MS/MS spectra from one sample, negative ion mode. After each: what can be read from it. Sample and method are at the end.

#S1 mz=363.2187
pico 71.0071 intens. 17
pico 72.1026 intens. 17
pico 86.0784 intens. 17
pico 116.0494 intens. 17
pico 151.8605 intens. 17
pico 204.1026 intens. 15
pico 248.7499 intens. 16
pico 255.2317 intens. 1000 "C16H31O2-"
pico 267.9431 intens. 17
pico 295.2264 intens. 235 "C18H31O3-"
pico 305.2135 intens. 26
pico 341.1369 intens. 18
pico 363.2190 intens. 587 "precursor"
Annotation?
Best ion formula, uncertain: C18H35O5S-. (p = 0.51). RT 2.1 min. CE 35.
Candidates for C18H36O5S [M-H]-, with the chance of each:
  12% 2-hexadecanoyloxyethanesulfonic acid, CCCCCCCCCCCCCCCC(=O)OCCS(=O)(=O)O
  4% 1-hydroxyethylsulfonyl hexadecanoate, CCCCCCCCCCCCCCCC(=O)OS(=O)(=O)C(C)O
  84% none of these

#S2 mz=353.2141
pico 75.0594 intens. 11
pico 84.0625 intens. 12
pico 183.0111 intens. 145 "C8H7O3S-"
pico 197.0262 intens. 22 "C9H9O3S-"
pico 239.0739 intens. 16 "C12H15O3S-"
pico 334.0020 intens. 10
pico 353.2140 intens. 1000 "precursor"
What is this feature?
Best ion formula, uncertain: C20H33O3S-. (p = 0.66). RT 2.1 min. CE 35.
Candidates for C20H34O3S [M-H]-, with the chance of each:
  8% 4-tetradecylbenzenesulfonic acid, CCCCCCCCCCCCCCc1ccc(S(=O)(=O)O)cc1
  6% 4-tetradecan-5-ylbenzenesulfonic acid, CCCCCCCCCC(CCCC)c1ccc(S(=O)(=O)O)cc1
  5% 4-tetradecan-6-ylbenzenesulfonic acid, CCCCCCCCC(CCCCC)c1ccc(S(=O)(=O)O)cc1
  5% 4-tetradecan-3-ylbenzenesulfonic acid, CCCCCCCCCCCC(CC)c1ccc(S(=O)(=O)O)cc1
  4% 4-tetradecan-7-ylbenzenesulfonic acid, CCCCCCCC(CCCCCC)c1ccc(S(=O)(=O)O)cc1 (in silico)
  72% none of these

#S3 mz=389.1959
pico 96.9594 intens. 147 "HO4S-"
pico 207.0014 intens. 19
pico 321.1869 intens. 23
pico 321.2089 intens. 1000 "C16H33O4S-"
What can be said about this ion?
Ion C17H34NaO6S-, likely [M+Na-2H]- of C17H36O6S; structure open. This ion alone may not settle the call. (p = 0.83). RT 2.1 min. CE 35.

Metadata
Sample origin: Homo sapiens
Acquired on: Obitrap ID-X Tribrid
Study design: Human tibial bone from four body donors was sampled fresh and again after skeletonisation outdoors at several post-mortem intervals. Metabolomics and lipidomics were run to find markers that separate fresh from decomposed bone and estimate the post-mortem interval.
Material: tibial bone
Method: HILIC, negative ESI, metabolomics
Decomposition stage: Fresh
Clinical group: deceased body donor
Time: 2-10 days (fresh, pre-placement)
Title: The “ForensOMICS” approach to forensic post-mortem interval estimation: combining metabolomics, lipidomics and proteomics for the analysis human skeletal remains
